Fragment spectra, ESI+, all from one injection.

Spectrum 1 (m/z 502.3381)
285.2426 100 C17H33O3+
89.0598 96 C4H9O2+
182.1176 90 C10H16NO2+
133.0859 57 C6H13O3+
359.2071 49 C18H31O7+
238.1799 45 C14H24NO2+
165.0910 44 C10H13O2+
121.0646 41 C8H9O+
361.2022 33
283.1691 32
393.2267 32
95.0855 29 C7H11+
291.2325 28 C19H31O2+
329.1747 26
484.3961 25
273.1858 23 C18H25O2+
333.2066 22
399.1954 21
ID: Tentative composition C26H48NO8+. Estimated probability 0.54. Retention time: 642 s.

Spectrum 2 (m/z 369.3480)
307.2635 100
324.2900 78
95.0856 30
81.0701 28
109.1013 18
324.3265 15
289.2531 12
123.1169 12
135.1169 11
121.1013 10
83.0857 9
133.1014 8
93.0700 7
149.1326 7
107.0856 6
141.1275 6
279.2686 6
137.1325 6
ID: Mass differences fit CH3NO to 324.3265, C2H7N to 324.2900. By mass alone: 149.1326 C11H17+, 141.1275 C9H17O+, 137.1325 C10H17+, 135.1169 C10H15+, 133.1014 C10H13+, 123.1169 C9H15+, 121.1013 C9H13+, 109.1013 C8H13+, 107.0856 C8H11+, 95.0856 C7H11+, 93.0700 C7H9+, 83.0857 C6H11+, 81.0701 C6H9+. Ranked ion formulas (unconfirmed): C22H45N2O2+ (score 0.36, explains 79%). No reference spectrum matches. Retention time: 643 s.

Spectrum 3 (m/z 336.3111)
89.0599 100
133.0860 33
151.0966 33 C6H15O4+
291.2533 26 C16H35O4+
85.1014 21 C6H13+
90.0632 19
295.2090 17
95.0856 13 C7H11+
263.2369 13
245.2265 12
280.2643 11
81.0701 10 C6H9+
195.1227 10
109.1012 10 C8H13+
291.1789 8
83.0858 8 C6H11+
134.0894 8
196.1263 7
ID: Likely Triethylene Glycol Monododecyl Ether, CCCCCCCCCCCCOCCOCCOCCO or a close isomer (C18H38O4, [M+NH4]+). Estimated probability 0.85. Retention time: 628 s.
Candidates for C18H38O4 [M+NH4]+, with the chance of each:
- 0.42 Triethylene Glycol Monododecyl Ether, CCCCCCCCCCCCOCCOCCOCCO
- 0.58 other

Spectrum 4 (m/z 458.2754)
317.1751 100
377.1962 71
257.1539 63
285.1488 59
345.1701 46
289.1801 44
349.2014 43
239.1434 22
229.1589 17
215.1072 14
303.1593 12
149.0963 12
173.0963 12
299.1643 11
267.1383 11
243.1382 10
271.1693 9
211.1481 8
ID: C23H40NO8+; most likely C23H36O8 as [M+NH4]+. No structure assigned. Much of the strong signal is not assigned to this ion. Retention time: 625 s.

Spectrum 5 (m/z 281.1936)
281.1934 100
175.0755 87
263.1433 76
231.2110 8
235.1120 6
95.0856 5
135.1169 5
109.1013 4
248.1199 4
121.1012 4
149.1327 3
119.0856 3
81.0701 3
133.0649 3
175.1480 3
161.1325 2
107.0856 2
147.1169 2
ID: By mass alone: 135.1169 C10H15+, 95.0856 C7H11+. No formula scored well. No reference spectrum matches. Retention time: 621 s.

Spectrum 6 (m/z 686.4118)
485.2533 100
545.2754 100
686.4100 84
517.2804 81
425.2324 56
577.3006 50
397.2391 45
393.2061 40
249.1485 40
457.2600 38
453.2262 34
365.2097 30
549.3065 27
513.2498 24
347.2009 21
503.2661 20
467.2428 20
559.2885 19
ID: Tentative composition C30H65NNaO12S+. This ion alone may not settle the call. Retention time: 643 s.

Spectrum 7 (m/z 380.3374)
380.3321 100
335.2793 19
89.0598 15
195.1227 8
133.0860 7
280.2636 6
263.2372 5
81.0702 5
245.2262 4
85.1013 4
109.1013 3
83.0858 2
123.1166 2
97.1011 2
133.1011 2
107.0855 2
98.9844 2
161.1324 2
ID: Mass differences fit C2H7N to 335.2793. By mass alone: 161.1324 C12H17+, 133.1011 C10H13+, 133.0860 C6H13O3+, 123.1166 C9H15+, 109.1013 C8H13+, 107.0855 C8H11+, 97.1011 C7H13+, 89.0598 C4H9O2+, 85.1013 C6H13+, 83.0858 C6H11+, 81.0702 C6H9+. Often a marker: 133.0860 (polyethylene glycol unit), 89.0598 (polyethylene glycol unit); isomers are possible. No formula scored well. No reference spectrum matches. Retention time: 628 s.

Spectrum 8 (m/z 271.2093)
271.2090 100 C16H31OS+ precursor
95.0856 13 C7H11+
109.1013 11 C8H13+
81.0701 9 C6H9+
83.0857 8 C6H11+
97.1012 7 C7H13+
123.1169 7 C9H15+
111.1169 5 C8H15+
77.0058 5 C2H5OS+
137.1326 5 C10H17+
133.0682 3 C6H13OS+
221.2267 3 C16H29+
151.1482 3 C11H19+
119.0526 2 C5H11OS+
147.0838 2 C7H15OS+
91.0213 2 C3H7OS+
125.1326 2 C9H17+
105.0370 2 C4H9OS+
ID: C16H31OS+; most likely C16H30OS as [M+H]+. No structure assigned. Estimated probability 0.88. Retention time: 632 s.

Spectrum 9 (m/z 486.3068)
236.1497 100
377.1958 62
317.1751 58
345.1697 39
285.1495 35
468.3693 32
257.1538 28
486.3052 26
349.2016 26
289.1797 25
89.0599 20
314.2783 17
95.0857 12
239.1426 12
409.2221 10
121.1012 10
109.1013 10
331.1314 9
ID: Tentative composition C25H44NO8+. A better scan would help confirm this. Retention time: 625 s.

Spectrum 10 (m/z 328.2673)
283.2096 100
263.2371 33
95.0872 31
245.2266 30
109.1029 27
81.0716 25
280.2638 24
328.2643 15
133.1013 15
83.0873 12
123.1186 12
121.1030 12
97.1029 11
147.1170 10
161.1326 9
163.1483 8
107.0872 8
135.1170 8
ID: Mass differences fit C2H7N to 283.2096, CH4S to 280.2638. No formula scored well. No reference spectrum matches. Retention time: 634 s.

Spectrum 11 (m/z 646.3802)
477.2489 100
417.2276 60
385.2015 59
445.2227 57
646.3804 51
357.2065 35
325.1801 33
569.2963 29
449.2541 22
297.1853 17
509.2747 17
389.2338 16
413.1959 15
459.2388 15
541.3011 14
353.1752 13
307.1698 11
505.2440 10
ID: Tentative composition C32H56NO12+. A better scan would help confirm this. Much of the strong signal is not assigned to this ion. Retention time: 629 s.

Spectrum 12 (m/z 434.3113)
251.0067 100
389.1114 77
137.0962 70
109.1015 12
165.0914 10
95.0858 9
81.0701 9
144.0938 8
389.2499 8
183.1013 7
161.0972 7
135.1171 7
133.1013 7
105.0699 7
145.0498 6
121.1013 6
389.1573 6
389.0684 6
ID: The ion is C22H44NO7+. A better scan would help confirm this. Retention time: 637 s.

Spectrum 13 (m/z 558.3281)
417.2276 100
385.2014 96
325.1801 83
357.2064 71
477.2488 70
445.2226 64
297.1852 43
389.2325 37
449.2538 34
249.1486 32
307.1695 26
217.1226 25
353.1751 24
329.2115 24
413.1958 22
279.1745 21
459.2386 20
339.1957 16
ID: No formula scored well. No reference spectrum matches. Retention time: 635 s.

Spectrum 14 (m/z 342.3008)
297.2250 100
307.2633 74 C20H35O2+
265.1225 51
95.0856 18 C7H11+
279.2316 15 C18H31O2+
109.1012 14 C8H13+
135.1170 14 C10H15+
81.0701 14 C6H9+
121.1013 10 C9H13+
311.2937 9
123.1169 9 C9H15+
149.1320 9 C11H17+
107.0857 7 C8H11+
93.0700 7 C7H9+
76.0761 7
83.0859 7 C6H11+
300.2324 6
97.1011 6 C7H13+
ID: C20H40NO3+; most likely C20H36O3 as [M+NH4]+. No structure assigned. A better scan would help confirm this. Estimated probability 0.86. Retention time: 635 s.

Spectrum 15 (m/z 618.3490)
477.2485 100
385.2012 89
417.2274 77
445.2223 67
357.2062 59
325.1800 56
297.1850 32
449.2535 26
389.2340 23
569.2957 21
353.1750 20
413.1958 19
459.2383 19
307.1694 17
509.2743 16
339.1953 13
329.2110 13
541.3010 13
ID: The ion is C30H52NO12+. A better scan would help confirm this. Much of the strong signal is not assigned to this ion. Retention time: 629 s.

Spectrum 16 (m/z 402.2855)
85.0286 100 C4H5O2+
320.2565 29
86.0319 24
311.2949 23 C20H39O2+
111.0441 16 C6H7O2+
95.0856 15 C7H11+
293.1758 14
202.1156 13
233.1542 13
129.0546 13 C6H9O3+
109.1012 11 C8H13+
201.1121 11 C10H17O4+
205.1585 10 C14H21O+
81.0701 10 C6H9+
101.0598 8 C5H9O2+
343.2761 8
265.1796 8
123.1170 8 C9H15+
ID: C21H40NO6+; most likely C21H36O6 as [M+NH4]+. No structure assigned. A better scan would help confirm this. Estimated probability 0.84. Retention time: 627 s.

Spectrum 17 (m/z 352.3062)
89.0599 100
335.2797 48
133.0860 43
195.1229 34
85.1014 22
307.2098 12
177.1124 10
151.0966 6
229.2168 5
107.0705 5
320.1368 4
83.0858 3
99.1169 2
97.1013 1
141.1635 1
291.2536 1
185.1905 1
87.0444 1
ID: Mass differences fit NH3 to 335.2797. By mass alone: 151.0966 C6H15O4+, 133.0860 C6H13O3+, 89.0599 C4H9O2+, 85.1014 C6H13+. Often a marker: 133.0860 (polyethylene glycol unit), 89.0599 (polyethylene glycol unit); isomers are possible. No formula scored well. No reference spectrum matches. Retention time: 629 s.

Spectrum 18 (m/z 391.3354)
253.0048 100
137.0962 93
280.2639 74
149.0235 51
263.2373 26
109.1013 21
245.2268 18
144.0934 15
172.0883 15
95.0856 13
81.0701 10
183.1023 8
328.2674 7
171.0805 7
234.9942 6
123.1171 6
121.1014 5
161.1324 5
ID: By mass alone: 161.1324 C12H17+, 137.0962 C9H13O+, 123.1171 C9H15+, 121.1014 C9H13+, 109.1013 C8H13+, 95.0856 C7H11+, 81.0701 C6H9+. No formula scored well. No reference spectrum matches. Retention time: 638 s.

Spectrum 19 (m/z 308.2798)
89.0598 100
151.0966 72 C6H15O4+
133.0860 33
291.2531 29 C16H35O4+
85.1013 24 C6H13+
107.0704 5 C4H11O3+
229.2164 4
83.0857 2
99.1169 2
141.1639 1
ID: Tentatively 2-[2-(2-decoxyethoxy)ethoxy]ethanol, CCCCCCCCCCOCCOCCOCCO or a related isomer (C16H34O4, [M+NH4]+). Class: Organooxygen compounds. Estimated probability 0.56. Retention time: 628 s.
Candidates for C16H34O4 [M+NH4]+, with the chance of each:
- 0.56 2-[2-(2-decoxyethoxy)ethoxy]ethanol, CCCCCCCCCCOCCOCCOCCO
- 0.11 2-[2-[2-(8-methylnonoxy)ethoxy]ethoxy]ethanol, CC(C)CCCCCCCOCCOCCOCCO
- 0.33 other

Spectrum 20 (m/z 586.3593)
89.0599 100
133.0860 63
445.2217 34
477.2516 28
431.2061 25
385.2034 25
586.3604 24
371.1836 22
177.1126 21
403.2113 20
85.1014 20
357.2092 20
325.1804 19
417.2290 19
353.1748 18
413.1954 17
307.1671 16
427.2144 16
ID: Tentative composition C30H52NO10+. A better scan would help confirm this. Retention time: 640 s.

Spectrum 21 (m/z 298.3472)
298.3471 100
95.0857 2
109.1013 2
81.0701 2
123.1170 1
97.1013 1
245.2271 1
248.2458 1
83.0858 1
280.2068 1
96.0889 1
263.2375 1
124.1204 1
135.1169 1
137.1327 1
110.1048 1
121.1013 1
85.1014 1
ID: Tentative composition C20H44N+. Retention time: 644 s.

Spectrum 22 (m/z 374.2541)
233.1539 100
293.1750 94 C17H25O4+
205.1589 73 C14H21O+
265.1801 50 C16H25O3+
215.1434 8
149.0962 8 C10H13O+
325.2014 8 C18H29O5+
219.1383 8
187.1484 8 C14H19+
297.2073 7 C17H29O4+
357.2283 6 C19H33O6+
191.1432 6 C13H19O+
135.1168 6 C10H15+
261.1489 5 C16H21O3+
247.1694 5 C16H23O2+
177.1640 4 C13H21+
147.1170 4
307.1911 4
ID: C19H36NO6+; most likely C19H32O6 as [M+NH4]+. No structure assigned. Estimated probability 0.99. Retention time: 627 s.

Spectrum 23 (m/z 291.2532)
89.0599 100
151.0967 28 C6H15O4+
85.1014 25 C6H13+
133.0860 21
107.0704 4 C4H11O3+
203.0890 3
217.1050 3
189.0735 2
83.0857 2
175.0579 2
231.1199 2
97.1013 2
291.2552 1 C16H35O4+ precursor
99.1169 1
161.0422 1
ID: Tentatively 2-[2-(2-decoxyethoxy)ethoxy]ethanol, CCCCCCCCCCOCCOCCOCCO or a related isomer (C16H34O4, [M+H]+). Class: Organooxygen compounds. Estimated probability 0.55. Retention time: 628 s.
Candidates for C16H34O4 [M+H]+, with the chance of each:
- 0.55 2-[2-(2-decoxyethoxy)ethoxy]ethanol, CCCCCCCCCCOCCOCCOCCO
- 0.07 2-[2-[2-(8-methylnonoxy)ethoxy]ethoxy]ethanol, CC(C)CCCCCCCOCCOCCOCCO
- 0.03 2-[2-[2-(3-methylnonoxy)ethoxy]ethoxy]ethanol, CCCCCCC(C)CCOCCOCCOCCO
- 0.03 2-[2-[2-(7-methylnonoxy)ethoxy]ethoxy]ethanol, CCC(C)CCCCCCOCCOCCOCCO
- 0.32 other

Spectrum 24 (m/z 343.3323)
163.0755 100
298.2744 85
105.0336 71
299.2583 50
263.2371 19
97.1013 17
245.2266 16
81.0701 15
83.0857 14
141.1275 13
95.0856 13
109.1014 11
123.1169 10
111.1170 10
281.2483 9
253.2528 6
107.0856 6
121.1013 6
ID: Mass differences fit C2H7N to 298.2744. By mass alone: 141.1275 C9H17O+, 123.1169 C9H15+, 121.1013 C9H13+, 111.1170 C8H15+, 109.1014 C8H13+, 107.0856 C8H11+, 97.1013 C7H13+, 95.0856 C7H11+, 83.0857 C6H11+, 81.0701 C6H9+. Ranked ion formulas (unconfirmed): C20H43N2O2+ (score 0.36, explains 79%). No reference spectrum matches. Retention time: 632 s.

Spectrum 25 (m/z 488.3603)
89.0599 100
359.2068 76 C18H31O7+ (piece *c1ccc(OCCOCCOCCOCCOCCOCCO)cc1)
133.0861 73
121.0650 64 C8H9O+
165.0912 50 C10H13O2+
277.2165 42
471.3325 41 C26H47O7+
233.1902 28 C16H25O+ (piece *CCOc1ccc(C(C)(C)CC(C)(C)C)cc1)
177.1127 18
147.0805 16 C10H11O+
209.1174 16 C12H17O3+
93.0700 9 C7H9+
87.0443 8 C4H7O2+
321.2429 6
305.1748 6
379.2125 6
271.1539 6 C14H23O5+
149.0962 5 C10H13O+
ID: Likely CC(C)(C)CC(C)(C)c1ccc(OCCOCCOCCOCCOCCOCCO)cc1 (C26H46O7, [M+NH4]+). Class: Benzene and substituted derivatives. Estimated probability 0.77. Retention time: 630 s.
Candidates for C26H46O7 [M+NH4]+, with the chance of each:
- 0.77 CC(C)(C)CC(C)(C)c1ccc(OCCOCCOCCOCCOCCOCCO)cc1
- 0.23 other

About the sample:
Source given for the study: environmental samples
Mass spectrometer: Q Exactive
Study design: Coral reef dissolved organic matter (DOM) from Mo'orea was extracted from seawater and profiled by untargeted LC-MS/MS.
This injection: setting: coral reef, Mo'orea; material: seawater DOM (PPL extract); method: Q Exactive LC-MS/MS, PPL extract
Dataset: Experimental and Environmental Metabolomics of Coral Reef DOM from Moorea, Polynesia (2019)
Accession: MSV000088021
